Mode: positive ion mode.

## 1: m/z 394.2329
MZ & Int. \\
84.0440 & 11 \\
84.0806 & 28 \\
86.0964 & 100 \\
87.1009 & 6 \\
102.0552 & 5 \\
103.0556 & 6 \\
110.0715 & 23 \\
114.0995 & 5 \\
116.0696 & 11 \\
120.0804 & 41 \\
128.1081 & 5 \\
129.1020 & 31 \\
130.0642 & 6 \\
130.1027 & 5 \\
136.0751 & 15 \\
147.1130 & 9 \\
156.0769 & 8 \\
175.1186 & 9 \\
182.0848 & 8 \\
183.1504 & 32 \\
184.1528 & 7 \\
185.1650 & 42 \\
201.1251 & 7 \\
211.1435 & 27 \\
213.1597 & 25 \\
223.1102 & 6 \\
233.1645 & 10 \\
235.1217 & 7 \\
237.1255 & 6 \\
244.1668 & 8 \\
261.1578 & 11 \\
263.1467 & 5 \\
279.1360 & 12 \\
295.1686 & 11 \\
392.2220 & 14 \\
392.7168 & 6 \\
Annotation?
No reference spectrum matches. No confident formula. Small ions: 147.1130 C6H15N2O2+, 120.0804 C8H10N+, 86.0964 C5H12N+, 84.0806 C5H10N+, 84.0440 C4H6NO+. Often a marker: 120.0804 (phenylalanine immonium), 86.0964 (leucine or isoleucine immonium), 84.0806 (lysine or pipecolate immonium); isomers are possible. Retention 2.5 min.

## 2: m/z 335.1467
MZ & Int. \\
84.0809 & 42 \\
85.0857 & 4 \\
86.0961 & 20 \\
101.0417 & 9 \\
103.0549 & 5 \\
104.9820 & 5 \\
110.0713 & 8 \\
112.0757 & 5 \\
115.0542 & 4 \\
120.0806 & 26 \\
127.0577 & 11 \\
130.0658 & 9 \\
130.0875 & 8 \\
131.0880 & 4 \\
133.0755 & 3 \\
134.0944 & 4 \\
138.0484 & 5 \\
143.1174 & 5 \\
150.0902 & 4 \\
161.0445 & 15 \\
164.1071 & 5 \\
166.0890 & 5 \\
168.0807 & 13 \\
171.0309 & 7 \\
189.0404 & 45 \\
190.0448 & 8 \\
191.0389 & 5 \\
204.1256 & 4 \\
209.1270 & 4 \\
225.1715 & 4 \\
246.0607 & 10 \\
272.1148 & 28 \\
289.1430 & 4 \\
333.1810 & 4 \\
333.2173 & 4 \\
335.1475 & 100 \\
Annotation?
[M+H]+ of C14H26N2O3S2; best candidate, uncertain: Lipoyllysine, NC(CCCCNC(=O)CCCCC1CCSS1)C(=O)O. Class: Dithiolanes. Estimated probability 0.54. Retention 2.7 min.
Candidates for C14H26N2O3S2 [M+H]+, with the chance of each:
Lipoyllysine, NC(CCCCNC(=O)CCCCC1CCSS1)C(=O)O (54%)
none of these (46%)
Fragment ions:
335.1475 = precursor
272.1148 = C13H22NOS2+ loss of CH5NO2
246.0607 = C10H16NO2S2+ loss of C4H11NO
189.0404 = C8H13OS2+ loss of C6H14N2O2
171.0309 = C8H11S2+ loss of C6H16N2O3
168.0807 = C12H10N+ loss of C2H17NO3S2
166.0890 = C6H16NO2S+ loss of C8H11NOS
164.1071 = C10H14NO+ loss of C4H13NO2S2
143.1174 = C7H15N2O+ loss of C7H12O2S2
133.0755 = C8H9N2+
130.0875 = C6H12NO2+
130.0658 = C9H8N+
127.0577 = C7H11S+
120.0806 = C8H10N+
115.0542 = C9H7+
112.0757 = C6H10NO+
104.9820 = C3H5S2+
103.0549 = C8H7+
101.0417 = C5H9S+
86.0961 = C5H12N+
84.0809 = C5H10N+

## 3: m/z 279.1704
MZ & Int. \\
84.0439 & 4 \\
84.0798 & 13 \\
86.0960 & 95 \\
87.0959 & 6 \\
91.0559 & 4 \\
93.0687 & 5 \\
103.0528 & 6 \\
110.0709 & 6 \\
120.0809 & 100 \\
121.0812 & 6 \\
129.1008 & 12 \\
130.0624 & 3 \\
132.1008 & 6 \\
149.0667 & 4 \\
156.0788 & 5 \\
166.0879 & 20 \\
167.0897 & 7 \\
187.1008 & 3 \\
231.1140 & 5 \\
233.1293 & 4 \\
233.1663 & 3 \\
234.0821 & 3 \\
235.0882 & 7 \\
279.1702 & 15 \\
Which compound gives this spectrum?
[M+H]+ of C15H22N2O3; a weak lead is H-Leu-Phe-OH, CC(C)CC(N)C(=O)NC(Cc1ccccc1)C(=O)O or something close to it. A better scan would help confirm this. Estimated probability 0.69. Retention 2.6 min.
Candidates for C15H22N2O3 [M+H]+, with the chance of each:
H-Leu-Phe-OH, CC(C)CC(N)C(=O)NC(Cc1ccccc1)C(=O)O (47%)
H-Ile-Phe, CCC(C)C(N)C(=O)NC(Cc1ccccc1)C(=O)O (6%)
none of these (47%)
Fragment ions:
279.1702 = precursor
231.1140 = C13H15N2O2+ loss of C2H8O
120.0809 = C8H10N+ loss of C7H13NO3
86.0960 = C5H12N+ loss of C10H11NO3

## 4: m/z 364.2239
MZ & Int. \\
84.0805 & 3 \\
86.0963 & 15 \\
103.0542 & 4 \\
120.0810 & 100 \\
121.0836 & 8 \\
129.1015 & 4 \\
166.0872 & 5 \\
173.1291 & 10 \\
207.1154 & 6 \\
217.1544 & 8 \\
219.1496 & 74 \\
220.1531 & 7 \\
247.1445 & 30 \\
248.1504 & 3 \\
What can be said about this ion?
[M+H]+ of C19H29N3O4; a weak lead is Val-Phe-Val, CC(C)C(N)C(=O)NC(Cc1ccccc1)C(=O)NC(C(=O)O)C(C)C or something close to it. Estimated probability 0.52. Retention 2.6 min.
Candidates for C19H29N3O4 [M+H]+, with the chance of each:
Phe-Val-Val, CC(C)C(NC(=O)C(NC(=O)C(N)Cc1ccccc1)C(C)C)C(=O)O (30%)
Val-Phe-Val, CC(C)C(N)C(=O)NC(Cc1ccccc1)C(=O)NC(C(=O)O)C(C)C (5%)
none of these (65%)
Fragment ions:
247.1445 = C14H19N2O2+ loss of C5H11NO2
219.1496 = C13H19N2O+ loss of C6H11NO3
217.1544 = C10H21N2O3+ loss of C9H9NO
173.1291 = C8H17N2O2+ loss of C11H13NO2
166.0872 = C9H12NO2+ loss of C10H18N2O2
129.1015 = C6H13N2O+
120.0810 = C8H10N+
103.0542 = C8H7+
86.0963 = C5H12N+

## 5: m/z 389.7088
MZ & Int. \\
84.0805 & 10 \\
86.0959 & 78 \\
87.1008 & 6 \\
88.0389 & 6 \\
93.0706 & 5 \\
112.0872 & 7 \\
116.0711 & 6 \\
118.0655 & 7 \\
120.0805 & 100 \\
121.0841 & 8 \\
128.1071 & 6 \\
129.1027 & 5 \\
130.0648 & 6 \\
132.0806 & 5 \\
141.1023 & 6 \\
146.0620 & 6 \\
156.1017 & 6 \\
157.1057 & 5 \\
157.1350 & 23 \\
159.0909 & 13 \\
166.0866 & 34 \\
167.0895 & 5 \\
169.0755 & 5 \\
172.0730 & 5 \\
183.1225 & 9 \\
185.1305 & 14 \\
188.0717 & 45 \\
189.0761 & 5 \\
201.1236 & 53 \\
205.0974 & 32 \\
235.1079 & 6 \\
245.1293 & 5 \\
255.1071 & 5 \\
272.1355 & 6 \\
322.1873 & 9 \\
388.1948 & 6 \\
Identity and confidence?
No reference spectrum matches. No confident formula. Small ions: 132.0806 C9H10N+, 130.0648 C9H8N+, 120.0805 C8H10N+, 118.0655 C8H8N+, 116.0711 C5H10NO2+, 88.0389 C3H6NO2+, 86.0959 C5H12N+, 84.0805 C5H10N+. Often a marker: 120.0805 (phenylalanine immonium), 86.0959 (leucine or isoleucine immonium); isomers are possible. Retention 2.7 min.

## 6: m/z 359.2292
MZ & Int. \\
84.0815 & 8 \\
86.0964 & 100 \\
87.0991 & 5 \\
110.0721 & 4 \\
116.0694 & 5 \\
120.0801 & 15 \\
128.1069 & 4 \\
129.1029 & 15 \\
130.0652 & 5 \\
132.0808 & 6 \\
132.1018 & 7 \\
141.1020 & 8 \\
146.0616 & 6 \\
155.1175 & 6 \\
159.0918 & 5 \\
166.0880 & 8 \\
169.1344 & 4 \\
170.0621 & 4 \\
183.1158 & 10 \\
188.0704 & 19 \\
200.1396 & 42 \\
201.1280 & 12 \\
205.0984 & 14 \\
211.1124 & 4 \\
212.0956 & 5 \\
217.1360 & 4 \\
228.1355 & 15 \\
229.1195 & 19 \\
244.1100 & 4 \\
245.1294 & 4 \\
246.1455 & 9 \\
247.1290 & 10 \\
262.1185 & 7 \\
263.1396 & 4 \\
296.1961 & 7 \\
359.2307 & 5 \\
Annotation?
[M+H]+ of C16H30N4O5; a weak lead is Leu-Asn-Ile, CCC(C)C(NC(=O)C(CC(N)=O)NC(=O)C(N)CC(C)C)C(=O)O or something close to it. Estimated probability 0.51. Retention 2.6 min.
Fragment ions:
359.2307 = precursor
296.1961 = C15H26N3O3+ loss of CH5NO2
247.1290 = C10H19N2O5+ loss of C6H12N2
246.1455 = C10H20N3O4+ loss of C6H11NO
245.1294 = C14H17N2O2+ loss of C2H14N2O3
229.1195 = C10H17N2O4+ loss of C6H14N2O
228.1355 = C10H18N3O3+ loss of C6H13NO2
201.1280 = C14H17O+ loss of C2H14N4O4
200.1396 = C9H18N3O2+ loss of C7H13NO3
188.0704 = C11H10NO2+ loss of C5H21N3O3
169.1344 = C9H17N2O+ loss of C7H14N2O4
159.0918 = C10H11N2+
155.1175 = C8H15N2O+
141.1020 = C7H13N2O+
132.1018 = C6H14NO2+
132.0808 = C9H10N+
130.0652 = C9H8N+
129.1029 = C6H13N2O+
120.0801 = C8H10N+
110.0721 = C5H8N3+
86.0964 = C5H12N+
84.0815 = C5H10N+

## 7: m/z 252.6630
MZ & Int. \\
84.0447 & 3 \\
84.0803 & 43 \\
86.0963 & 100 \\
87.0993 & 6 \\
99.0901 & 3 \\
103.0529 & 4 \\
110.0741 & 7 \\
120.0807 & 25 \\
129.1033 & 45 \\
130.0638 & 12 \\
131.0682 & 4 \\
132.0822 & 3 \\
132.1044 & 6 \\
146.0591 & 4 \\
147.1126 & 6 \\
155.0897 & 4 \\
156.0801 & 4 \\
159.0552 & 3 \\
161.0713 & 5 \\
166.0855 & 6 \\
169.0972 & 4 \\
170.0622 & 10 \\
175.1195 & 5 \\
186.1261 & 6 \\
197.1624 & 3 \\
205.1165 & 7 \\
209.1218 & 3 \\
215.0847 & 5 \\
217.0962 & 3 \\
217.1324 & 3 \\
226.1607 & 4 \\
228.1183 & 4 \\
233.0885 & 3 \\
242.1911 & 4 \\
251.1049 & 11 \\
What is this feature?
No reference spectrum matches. No confident formula. Retention 2.5 min.

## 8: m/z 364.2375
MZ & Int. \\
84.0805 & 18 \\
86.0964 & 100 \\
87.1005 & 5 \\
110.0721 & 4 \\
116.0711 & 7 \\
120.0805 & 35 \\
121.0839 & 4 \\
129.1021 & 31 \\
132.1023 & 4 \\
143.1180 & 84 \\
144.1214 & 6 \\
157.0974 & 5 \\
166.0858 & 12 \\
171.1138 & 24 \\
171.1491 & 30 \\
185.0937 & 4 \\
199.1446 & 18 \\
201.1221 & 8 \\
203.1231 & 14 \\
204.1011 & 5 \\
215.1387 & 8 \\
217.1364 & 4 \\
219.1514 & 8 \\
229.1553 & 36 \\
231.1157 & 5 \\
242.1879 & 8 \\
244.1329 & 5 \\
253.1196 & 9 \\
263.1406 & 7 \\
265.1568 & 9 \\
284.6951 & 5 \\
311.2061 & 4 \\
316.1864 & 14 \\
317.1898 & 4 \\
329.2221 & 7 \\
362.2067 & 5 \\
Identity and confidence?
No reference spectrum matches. No confident formula. Small ions: 120.0805 C8H10N+, 116.0711 C5H10NO2+, 86.0964 C5H12N+, 84.0805 C5H10N+. Often a marker: 120.0805 (phenylalanine immonium), 86.0964 (leucine or isoleucine immonium), 84.0805 (lysine or pipecolate immonium); isomers are possible. Retention 2.6 min.

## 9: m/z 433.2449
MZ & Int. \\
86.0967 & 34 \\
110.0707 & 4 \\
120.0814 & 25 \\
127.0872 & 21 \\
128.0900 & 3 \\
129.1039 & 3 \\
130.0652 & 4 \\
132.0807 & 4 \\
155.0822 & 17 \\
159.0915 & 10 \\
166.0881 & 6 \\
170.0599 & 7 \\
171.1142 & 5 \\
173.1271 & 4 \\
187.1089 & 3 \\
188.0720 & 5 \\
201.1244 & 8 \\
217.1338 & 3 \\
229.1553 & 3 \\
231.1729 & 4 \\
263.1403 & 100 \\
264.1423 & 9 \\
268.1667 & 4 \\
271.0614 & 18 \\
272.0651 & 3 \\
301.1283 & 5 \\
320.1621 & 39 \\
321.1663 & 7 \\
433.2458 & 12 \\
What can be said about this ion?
Ion C22H33N4O5+, likely [M+H]+ of C22H32N4O5; structure open. A better scan would help confirm this. Estimated probability 0.73. Retention 2.7 min.
Fragment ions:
433.2458 = precursor
320.1621 = C16H22N3O4+ loss of C6H11NO
301.1283 = C15H17N4O3+ loss of C7H16O2
263.1403 = C14H19N2O3+ loss of C8H14N2O2
201.1244 = C9H17N2O3+
188.0720 = C11H10NO2+
171.1142 = C8H15N2O2+
170.0599 = C11H8NO+
159.0915 = C10H11N2+
155.0822 = C7H11N2O2+
127.0872 = C6H11N2O+
120.0814 = C8H10N+
86.0967 = C5H12N+

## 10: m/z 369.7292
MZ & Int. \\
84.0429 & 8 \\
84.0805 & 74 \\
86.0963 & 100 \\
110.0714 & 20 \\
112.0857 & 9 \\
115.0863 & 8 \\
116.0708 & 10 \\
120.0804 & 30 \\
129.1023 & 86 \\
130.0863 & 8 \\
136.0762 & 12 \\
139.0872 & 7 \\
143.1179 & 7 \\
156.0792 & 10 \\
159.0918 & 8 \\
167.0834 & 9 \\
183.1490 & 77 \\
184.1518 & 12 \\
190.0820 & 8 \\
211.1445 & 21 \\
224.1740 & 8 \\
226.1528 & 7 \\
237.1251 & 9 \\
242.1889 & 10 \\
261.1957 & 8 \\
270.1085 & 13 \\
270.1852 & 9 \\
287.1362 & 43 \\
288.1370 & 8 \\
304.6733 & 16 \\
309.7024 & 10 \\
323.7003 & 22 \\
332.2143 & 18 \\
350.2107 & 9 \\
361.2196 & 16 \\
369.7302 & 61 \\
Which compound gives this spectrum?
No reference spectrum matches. No confident formula. Small ions: 159.0918 C10H11N2+, 139.0872 C7H11N2O+, 136.0762 C8H10NO+, 120.0804 C8H10N+, 116.0708 C5H10NO2+, 115.0863 C5H11N2O+, 86.0963 C5H12N+, 84.0805 C5H10N+. Often a marker: 120.0804 (phenylalanine immonium), 86.0963 (leucine or isoleucine immonium), 84.0805 (lysine or pipecolate immonium); isomers are possible. Retention 2.5 min.

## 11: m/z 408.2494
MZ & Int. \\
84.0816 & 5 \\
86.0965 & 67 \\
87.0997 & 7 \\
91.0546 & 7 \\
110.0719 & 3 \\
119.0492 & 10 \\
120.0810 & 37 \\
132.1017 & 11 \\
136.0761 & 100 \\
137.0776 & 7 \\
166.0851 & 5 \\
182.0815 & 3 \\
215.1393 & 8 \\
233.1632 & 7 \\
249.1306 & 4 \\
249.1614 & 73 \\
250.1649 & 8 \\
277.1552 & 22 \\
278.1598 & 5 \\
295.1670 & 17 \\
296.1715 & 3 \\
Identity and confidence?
[M+H]+ of C21H33N3O5; a weak lead is Tyr-Leu-Ile, CCC(C)C(NC(=O)C(CC(C)C)NC(=O)C(N)Cc1ccc(O)cc1)C(=O)O or something close to it. Estimated probability 0.52. Retention 2.7 min.
Fragment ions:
295.1670 = C15H23N2O4+ loss of C6H11NO
277.1552 = C15H21N2O3+ loss of C6H13NO2
249.1614 = C14H21N2O2+ loss of C7H13NO3
215.1393 = C10H19N2O3+ loss of C11H15NO2
136.0761 = C8H10NO+
132.1017 = C6H14NO2+
120.0810 = C8H10N+
119.0492 = C8H7O+
91.0546 = C7H7+
86.0965 = C5H12N+
84.0816 = C5H10N+

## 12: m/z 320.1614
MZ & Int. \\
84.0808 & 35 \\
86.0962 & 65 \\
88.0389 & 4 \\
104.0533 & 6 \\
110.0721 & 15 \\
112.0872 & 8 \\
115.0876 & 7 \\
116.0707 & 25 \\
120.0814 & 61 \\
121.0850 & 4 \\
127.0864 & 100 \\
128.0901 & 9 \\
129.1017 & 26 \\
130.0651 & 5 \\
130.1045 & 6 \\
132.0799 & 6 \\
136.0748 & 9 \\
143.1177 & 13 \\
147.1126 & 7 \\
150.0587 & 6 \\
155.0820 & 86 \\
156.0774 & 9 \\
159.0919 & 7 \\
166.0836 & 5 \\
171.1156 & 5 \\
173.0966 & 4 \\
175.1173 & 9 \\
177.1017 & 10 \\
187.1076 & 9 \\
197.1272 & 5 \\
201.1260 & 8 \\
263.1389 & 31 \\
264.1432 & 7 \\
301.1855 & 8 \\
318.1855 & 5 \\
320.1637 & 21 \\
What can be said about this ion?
[M+H]+ of C16H21N3O4; a weak lead is Gly-Phe-Pro, NCC(=O)NC(Cc1ccccc1)C(=O)N1CCCC1C(=O)O or something close to it. Estimated probability 0.50. Retention 2.4 min.
Candidates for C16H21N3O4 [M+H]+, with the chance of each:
Gly-Phe-Pro, NCC(=O)NC(Cc1ccccc1)C(=O)N1CCCC1C(=O)O (10%)
Gly-Pro-Phe, NCC(=O)N1CCCC1C(=O)NC(Cc1ccccc1)C(=O)O (10%)
none of these (80%)
Fragment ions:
320.1637 = precursor
263.1389 = C14H19N2O3+ loss of C2H3NO
187.1076 = C8H15N2O3+ loss of C8H7NO
177.1017 = C10H13N2O+ loss of C6H9NO3
173.0966 = C12H13O+ loss of C4H9N3O3
166.0836 = C4H12N3O4+ loss of C12H10
159.0919 = C10H11N2+ loss of C6H11NO4
156.0774 = C6H10N3O2+ loss of C10H12O2
155.0820 = C7H11N2O2+ loss of C9H11NO2
147.1126 = C6H15N2O2+ loss of C10H7NO2
143.1177 = C7H15N2O+ loss of C9H7NO3
130.0651 = C9H8N+ loss of C7H14N2O4
129.1017 = C6H13N2O+ loss of C10H9NO3
127.0864 = C6H11N2O+ loss of C10H11NO3
120.0814 = C8H10N+
116.0707 = C5H10NO2+
115.0876 = C5H11N2O+
112.0872 = C5H10N3+
110.0721 = C5H8N3+
88.0389 = C3H6NO2+
86.0962 = C5H12N+
84.0808 = C5H10N+

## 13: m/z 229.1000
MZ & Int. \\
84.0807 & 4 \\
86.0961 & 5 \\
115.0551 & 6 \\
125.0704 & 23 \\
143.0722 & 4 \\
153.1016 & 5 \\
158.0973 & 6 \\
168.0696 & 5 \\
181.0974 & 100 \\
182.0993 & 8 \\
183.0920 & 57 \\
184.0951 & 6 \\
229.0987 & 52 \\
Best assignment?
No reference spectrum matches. No confident formula. Losses from the precursor: CH4S to 181.0974. Small ions: 158.0973 C11H12N+, 115.0551 C9H7+. Retention 2.4 min.

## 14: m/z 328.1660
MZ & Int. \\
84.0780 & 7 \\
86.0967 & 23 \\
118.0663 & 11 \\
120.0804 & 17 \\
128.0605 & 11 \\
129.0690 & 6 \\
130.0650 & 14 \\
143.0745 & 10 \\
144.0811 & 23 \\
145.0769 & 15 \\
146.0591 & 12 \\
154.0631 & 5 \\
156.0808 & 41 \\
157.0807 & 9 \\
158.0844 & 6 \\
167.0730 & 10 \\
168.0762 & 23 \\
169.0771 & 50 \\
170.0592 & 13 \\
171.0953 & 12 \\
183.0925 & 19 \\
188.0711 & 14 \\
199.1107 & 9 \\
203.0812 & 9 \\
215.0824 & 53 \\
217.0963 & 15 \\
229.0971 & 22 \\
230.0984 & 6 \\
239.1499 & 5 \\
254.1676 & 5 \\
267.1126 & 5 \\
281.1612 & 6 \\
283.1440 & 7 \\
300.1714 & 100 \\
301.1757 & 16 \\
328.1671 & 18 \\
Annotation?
Ion C18H22N3O3+, likely [M+H]+ of C18H21N3O3; structure open. Estimated probability 0.81. Retention 2.8 min.
Candidates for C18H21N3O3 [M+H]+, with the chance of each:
CC(C)C1NCC2c3[nH]c4ccccc4c3CC(C(=O)O)N2C1=O (in silico) (12%)
none of these (88%)
Fragment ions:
328.1671 = precursor
300.1714 = C17H22N3O2+ loss of CO
283.1440 = C17H19N2O2+ loss of CH3NO
267.1126 = C16H15N2O2+ loss of C2H7NO
229.0971 = C13H13N2O2+ loss of C5H9NO
217.0963 = C12H13N2O2+ loss of C6H9NO
215.0824 = C12H11N2O2+ loss of C6H11NO
203.0812 = C11H11N2O2+ loss of C7H11NO
188.0711 = C11H10NO2+ loss of C7H12N2O
183.0925 = C12H11N2+ loss of C6H11NO3
169.0771 = C11H9N2+ loss of C7H13NO3
168.0762 = C7H10N3O2+ loss of C11H12O
156.0808 = C11H10N+ loss of C7H12N2O3
145.0769 = C9H9N2+ loss of C9H13NO3
144.0811 = C10H10N+ loss of C8H12N2O3
130.0650 = C9H8N+ loss of C9H14N2O3
120.0804 = C8H10N+
118.0663 = C8H8N+
86.0967 = C5H12N+

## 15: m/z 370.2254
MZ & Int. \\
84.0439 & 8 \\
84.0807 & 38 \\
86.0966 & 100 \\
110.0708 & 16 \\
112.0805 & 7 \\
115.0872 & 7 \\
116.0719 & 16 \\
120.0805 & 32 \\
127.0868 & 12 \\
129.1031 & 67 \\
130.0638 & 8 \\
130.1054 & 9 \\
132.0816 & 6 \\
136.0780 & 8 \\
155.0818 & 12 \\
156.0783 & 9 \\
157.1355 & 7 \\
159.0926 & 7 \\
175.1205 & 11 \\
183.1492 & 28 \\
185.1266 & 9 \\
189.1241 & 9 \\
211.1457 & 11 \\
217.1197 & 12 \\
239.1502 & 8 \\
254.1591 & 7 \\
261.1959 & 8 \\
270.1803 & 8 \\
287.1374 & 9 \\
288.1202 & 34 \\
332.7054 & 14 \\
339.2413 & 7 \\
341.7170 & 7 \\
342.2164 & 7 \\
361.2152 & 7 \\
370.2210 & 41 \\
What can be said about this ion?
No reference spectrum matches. No confident formula. Small ions: 132.0816 C9H10N+, 129.1031 C6H13N2O+, 120.0805 C8H10N+, 115.0872 C5H11N2O+, 110.0708 C5H8N3+, 86.0966 C5H12N+, 84.0807 C5H10N+, 84.0439 C4H6NO+. Often a marker: 120.0805 (phenylalanine immonium), 110.0708 (histidine immonium), 86.0966 (leucine or isoleucine immonium); isomers are possible. Retention 2.5 min.

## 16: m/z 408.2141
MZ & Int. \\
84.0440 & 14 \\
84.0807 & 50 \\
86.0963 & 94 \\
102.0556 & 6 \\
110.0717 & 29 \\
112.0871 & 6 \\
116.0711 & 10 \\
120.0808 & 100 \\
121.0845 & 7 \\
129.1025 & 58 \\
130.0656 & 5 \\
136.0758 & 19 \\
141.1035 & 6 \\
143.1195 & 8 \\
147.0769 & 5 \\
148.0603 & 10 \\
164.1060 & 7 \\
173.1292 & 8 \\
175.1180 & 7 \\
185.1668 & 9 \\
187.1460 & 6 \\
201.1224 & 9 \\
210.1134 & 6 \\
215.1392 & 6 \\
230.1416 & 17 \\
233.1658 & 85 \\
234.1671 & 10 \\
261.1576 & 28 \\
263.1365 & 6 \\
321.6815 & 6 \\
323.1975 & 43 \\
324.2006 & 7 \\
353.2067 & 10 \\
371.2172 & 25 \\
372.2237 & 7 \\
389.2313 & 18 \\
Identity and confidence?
[M+H]+ of C20H29N3O6; a weak lead is Leu-Phe-Glu, CC(C)CC(N)C(=O)NC(Cc1ccccc1)C(=O)NC(CCC(=O)O)C(=O)O or something close to it. Class: Polypeptides. Estimated probability 0.52. Retention 2.4 min.
Fragment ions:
353.2067 = C18H29N2O5+ loss of C2HNO
323.1975 = C17H27N2O4+ loss of C3H3NO2
233.1658 = C14H21N2O+ loss of C6H9NO5
230.1416 = C14H18N2O+•
215.1392 = C10H19N2O3+ loss of C10H11NO3
210.1134 = C11H16NO3+ loss of C9H14N2O3
173.1292 = C8H17N2O2+
148.0603 = C5H10NO4+
147.0769 = C5H11N2O3+
141.1035 = C7H13N2O+
136.0758 = C8H10NO+
130.0656 = C9H8N+
129.1025 = C6H13N2O+
120.0808 = C8H10N+
116.0711 = C5H10NO2+
112.0871 = C5H10N3+
110.0717 = C5H8N3+
102.0556 = C4H8NO2+
86.0963 = C5H12N+
84.0807 = C5H10N+
84.0440 = C4H6NO+

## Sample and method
Sample origin: Eggerthella lenta
Instrument: maXis
Preparation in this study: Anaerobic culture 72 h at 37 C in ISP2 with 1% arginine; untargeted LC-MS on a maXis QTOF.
Run details: method: maXis; strain: 16A; medium: ISP2 with 1% arginine; time: 72 h; setting: anaerobic, 37 C
Dataset: UCSF E lenta cultures of 30 isolates
Tags: culture
